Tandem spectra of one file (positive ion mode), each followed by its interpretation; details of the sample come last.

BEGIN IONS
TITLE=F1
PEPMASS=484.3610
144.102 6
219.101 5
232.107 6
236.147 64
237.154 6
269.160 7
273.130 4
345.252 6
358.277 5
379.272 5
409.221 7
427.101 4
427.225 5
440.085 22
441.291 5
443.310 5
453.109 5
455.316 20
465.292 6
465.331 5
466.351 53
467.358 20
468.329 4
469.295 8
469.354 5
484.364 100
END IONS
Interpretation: Losses from the precursor: H2O to 466.351. By mass alone: 144.102 C7H14NO2+. Retention time: 5.6 min.

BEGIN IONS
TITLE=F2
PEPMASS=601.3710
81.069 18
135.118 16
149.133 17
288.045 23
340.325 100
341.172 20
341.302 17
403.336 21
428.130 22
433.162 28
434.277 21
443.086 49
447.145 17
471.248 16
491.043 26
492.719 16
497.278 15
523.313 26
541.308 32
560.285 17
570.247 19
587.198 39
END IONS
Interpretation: By mass alone: 149.133 C11H17+, 135.118 C10H15+. Retention time: 5.7 min.

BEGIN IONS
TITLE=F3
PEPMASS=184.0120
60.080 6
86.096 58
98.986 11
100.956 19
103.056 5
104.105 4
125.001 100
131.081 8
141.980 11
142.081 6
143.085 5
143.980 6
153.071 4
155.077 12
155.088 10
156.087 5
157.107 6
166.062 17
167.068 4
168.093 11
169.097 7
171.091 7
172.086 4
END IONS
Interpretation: Likely inorganic or metal-containing ion. A better scan would help confirm this. Confidence 0.68. Retention time: 5.7 min.

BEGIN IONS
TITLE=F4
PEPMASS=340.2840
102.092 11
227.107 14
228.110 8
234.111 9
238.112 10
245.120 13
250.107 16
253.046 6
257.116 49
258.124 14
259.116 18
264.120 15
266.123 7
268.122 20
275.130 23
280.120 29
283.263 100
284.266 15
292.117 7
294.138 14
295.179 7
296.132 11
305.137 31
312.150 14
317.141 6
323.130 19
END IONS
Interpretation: Tentative composition C20H38NO3+. A better scan would help confirm this. Much of the strong signal is not assigned to this ion. Retention time: 5.7 min.

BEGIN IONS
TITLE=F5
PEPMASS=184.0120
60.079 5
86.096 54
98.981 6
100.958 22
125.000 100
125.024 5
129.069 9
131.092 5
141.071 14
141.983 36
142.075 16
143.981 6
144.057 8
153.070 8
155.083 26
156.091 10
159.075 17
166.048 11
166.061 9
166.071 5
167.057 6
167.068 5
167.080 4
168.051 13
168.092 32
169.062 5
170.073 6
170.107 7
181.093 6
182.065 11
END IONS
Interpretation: Likely inorganic or metal-containing ion. A better scan would help confirm this. Confidence 0.68. Retention time: 5.7 min.

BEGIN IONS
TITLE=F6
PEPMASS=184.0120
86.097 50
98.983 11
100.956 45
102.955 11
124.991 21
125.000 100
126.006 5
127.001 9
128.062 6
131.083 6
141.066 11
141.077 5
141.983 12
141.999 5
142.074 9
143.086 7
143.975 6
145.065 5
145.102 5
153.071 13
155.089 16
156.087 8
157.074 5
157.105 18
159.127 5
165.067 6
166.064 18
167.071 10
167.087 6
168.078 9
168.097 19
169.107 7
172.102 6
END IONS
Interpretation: Likely inorganic or metal-containing ion. A better scan would help confirm this. Confidence 0.69. Retention time: 5.7 min.

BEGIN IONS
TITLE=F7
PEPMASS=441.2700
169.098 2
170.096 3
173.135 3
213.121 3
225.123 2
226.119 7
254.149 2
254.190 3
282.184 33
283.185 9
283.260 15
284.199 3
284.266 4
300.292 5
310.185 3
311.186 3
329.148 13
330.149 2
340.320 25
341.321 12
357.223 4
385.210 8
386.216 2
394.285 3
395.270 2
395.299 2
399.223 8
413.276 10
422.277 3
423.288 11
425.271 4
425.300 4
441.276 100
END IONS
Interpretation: Losses from the precursor: CO to 413.276, C3H6 to 399.223. By mass alone: 169.098 C8H13N2O2+. Retention time: 5.7 min.

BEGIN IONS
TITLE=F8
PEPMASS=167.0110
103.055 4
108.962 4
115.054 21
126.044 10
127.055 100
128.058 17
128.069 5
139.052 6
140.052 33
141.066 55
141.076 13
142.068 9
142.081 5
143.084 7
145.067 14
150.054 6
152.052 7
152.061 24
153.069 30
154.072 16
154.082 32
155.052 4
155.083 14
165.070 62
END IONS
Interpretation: Not annotated. Retention time: 5.7 min.

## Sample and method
Organism or sample type: Lecanicillium psalliotae
Instrument: Xevo TQ MS
Study design: Pure cultures of the hyperparasitic fungus Lecanicillium psalliotae were grown on different solid substrates (oats, brown rice, white rice, coffee) to compare their metabolite profiles. Runs include blanks and a pooled QC.
Medium: brown rice
Strain: H35
Title: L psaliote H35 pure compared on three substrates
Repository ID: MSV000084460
